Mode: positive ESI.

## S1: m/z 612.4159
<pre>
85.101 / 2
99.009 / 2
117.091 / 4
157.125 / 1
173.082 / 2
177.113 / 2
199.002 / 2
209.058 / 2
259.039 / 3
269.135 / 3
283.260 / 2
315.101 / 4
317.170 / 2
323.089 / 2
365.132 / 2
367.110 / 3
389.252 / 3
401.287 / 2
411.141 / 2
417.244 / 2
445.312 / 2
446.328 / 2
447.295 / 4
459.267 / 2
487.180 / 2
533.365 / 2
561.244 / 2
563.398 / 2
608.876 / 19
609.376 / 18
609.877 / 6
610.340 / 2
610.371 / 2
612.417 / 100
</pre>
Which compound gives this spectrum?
Low-mass fragments fit 99.009 C4H3O3+, 85.101 C6H13+. tR 503 s.

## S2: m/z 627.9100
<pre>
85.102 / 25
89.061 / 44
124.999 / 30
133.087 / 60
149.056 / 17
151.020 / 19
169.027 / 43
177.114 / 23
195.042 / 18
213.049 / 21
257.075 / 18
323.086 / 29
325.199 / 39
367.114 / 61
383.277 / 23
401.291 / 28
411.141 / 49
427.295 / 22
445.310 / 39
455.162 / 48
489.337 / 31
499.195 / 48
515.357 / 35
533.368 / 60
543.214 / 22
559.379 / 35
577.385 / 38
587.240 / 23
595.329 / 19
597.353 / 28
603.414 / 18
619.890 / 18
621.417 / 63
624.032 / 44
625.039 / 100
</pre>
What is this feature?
Low-mass fragments fit 89.061 C4H9O2+, 85.102 C6H13+. Commonly read as 89.061 (polyethylene glycol unit), though other structures fit. tR 504 s.

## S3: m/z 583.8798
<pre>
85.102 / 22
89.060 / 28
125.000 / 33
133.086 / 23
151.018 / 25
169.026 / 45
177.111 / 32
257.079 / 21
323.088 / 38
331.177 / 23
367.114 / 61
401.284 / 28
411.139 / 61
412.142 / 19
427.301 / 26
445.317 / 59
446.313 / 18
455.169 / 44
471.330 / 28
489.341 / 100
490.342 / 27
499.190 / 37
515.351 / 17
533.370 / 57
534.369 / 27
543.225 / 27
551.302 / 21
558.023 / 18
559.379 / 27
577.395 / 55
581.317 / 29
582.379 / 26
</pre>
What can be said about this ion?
Low-mass fragments fit 89.060 C4H9O2+, 85.102 C6H13+. Commonly read as 89.060 (polyethylene glycol unit), though other structures fit. tR 508 s.

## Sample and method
Sample origin: Homo sapiens
MS platform: maXis
Preparation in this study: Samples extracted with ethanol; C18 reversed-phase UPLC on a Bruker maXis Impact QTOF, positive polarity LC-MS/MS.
Sample: clinical group: healthy late preterm infant; method: C18 RP-UPLC maXis Impact positive mode; material: feces
Keywords: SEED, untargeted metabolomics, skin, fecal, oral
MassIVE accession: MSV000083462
